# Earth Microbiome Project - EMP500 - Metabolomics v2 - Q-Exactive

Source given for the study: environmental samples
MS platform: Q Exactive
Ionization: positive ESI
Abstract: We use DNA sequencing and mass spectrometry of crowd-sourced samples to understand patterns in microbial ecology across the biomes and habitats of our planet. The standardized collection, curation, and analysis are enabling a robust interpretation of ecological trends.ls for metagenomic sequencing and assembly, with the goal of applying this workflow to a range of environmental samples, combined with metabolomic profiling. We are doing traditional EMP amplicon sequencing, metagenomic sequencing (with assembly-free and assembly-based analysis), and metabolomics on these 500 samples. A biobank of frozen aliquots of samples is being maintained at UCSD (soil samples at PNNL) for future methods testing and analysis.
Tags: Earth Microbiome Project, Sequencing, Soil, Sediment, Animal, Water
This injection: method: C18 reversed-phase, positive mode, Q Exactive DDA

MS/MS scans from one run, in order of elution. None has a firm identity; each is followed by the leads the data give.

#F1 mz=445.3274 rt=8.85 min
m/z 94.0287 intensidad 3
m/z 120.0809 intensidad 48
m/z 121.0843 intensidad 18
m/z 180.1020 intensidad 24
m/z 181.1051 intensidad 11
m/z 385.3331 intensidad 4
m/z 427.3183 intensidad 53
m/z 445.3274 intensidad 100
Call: Fragments with one fitting formula: 120.0809 C8H10N+, 94.0287 C5H4NO+. Commonly read as 120.0809 (phenylalanine immonium), though other structures fit.

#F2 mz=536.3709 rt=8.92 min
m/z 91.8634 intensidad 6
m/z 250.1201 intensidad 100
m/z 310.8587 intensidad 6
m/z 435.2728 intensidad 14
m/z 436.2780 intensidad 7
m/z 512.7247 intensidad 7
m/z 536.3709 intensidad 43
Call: Ion formula probably C32H51NNaO4+. This ion alone may not settle the call.
Peaks: 536.3709 = precursor; 250.1201 = C15H17NNaO+

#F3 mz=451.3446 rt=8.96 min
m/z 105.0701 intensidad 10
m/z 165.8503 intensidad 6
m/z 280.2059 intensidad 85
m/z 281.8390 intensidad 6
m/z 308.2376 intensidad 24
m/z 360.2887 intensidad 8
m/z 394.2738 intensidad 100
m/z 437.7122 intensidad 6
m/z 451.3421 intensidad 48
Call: Ranked ion formulas (unconfirmed): C26H48N2O2P+ (80% of fragment height). Fragments with one fitting formula: 105.0701 C8H9+.

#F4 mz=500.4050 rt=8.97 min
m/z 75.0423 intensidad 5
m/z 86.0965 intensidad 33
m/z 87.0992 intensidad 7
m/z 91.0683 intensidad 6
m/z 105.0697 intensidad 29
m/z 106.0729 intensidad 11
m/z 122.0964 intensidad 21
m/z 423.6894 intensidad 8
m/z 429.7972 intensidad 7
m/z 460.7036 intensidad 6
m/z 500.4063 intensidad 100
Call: Fragments with one fitting formula: 122.0964 C8H12N+, 105.0697 C8H9+, 86.0965 C5H12N+. Commonly read as 86.0965 (leucine or isoleucine immonium), though other structures fit.

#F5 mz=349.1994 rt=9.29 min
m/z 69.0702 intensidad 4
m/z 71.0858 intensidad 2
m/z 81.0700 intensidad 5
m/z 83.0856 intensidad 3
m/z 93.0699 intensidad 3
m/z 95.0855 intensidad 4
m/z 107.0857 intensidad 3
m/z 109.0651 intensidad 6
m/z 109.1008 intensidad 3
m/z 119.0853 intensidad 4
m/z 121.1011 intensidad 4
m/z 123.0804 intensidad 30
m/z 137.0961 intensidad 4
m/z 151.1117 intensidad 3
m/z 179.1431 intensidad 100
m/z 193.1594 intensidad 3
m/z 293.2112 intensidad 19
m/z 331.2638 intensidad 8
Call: Likely formula C18H30O5 ([M+Na]+, ion C18H30NaO5+).
Peaks: 179.1431 = C12H19O+ (loss of C6H11NaO4); 123.0804 = C8H11O+; 109.0651 = C7H9O+; 95.0855 = C7H11+; 81.0700 = C6H9+

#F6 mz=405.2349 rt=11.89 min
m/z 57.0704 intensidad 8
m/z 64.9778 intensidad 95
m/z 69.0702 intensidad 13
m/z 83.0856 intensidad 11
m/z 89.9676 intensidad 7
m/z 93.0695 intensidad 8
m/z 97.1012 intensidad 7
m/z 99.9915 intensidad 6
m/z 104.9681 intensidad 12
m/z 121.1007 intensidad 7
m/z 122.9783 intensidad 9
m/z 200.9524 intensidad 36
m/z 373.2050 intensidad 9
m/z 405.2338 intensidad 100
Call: Fragments with one fitting formula: 121.1007 C9H13+, 97.1012 C7H13+, 93.0695 C7H9+, 83.0856 C6H11+, 69.0702 C5H9+, 57.0704 C4H9+.

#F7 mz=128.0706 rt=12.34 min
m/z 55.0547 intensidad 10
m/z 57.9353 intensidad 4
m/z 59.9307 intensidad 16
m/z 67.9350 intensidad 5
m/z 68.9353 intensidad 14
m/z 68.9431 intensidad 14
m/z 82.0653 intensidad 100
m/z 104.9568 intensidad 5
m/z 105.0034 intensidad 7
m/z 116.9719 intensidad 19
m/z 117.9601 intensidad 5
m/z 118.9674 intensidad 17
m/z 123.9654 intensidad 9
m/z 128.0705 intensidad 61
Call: Likely formula C6H9NO2 ([M+H]+, ion C6H10NO2+).
Peaks: 128.0705 = precursor; 82.0653 = C5H8N+ (loss of CH2O2); 55.0547 = C4H7+ (loss of C2H3NO2)
Possible structures for C6H9NO2 [M+H]+ (probability): 2,3,4,5-tetrahydropyridine-2-carboxylic acid, O=C(O)C1CCCC=N1: 0.13; 4-Methylene-proline, C=C1CNC(C(=O)O)C1: 0.09; [(2R)-4-methylidenepyrrolidin-2-yl] formate, C=C1CNC(OC=O)C1: 0.05; something else: 0.73
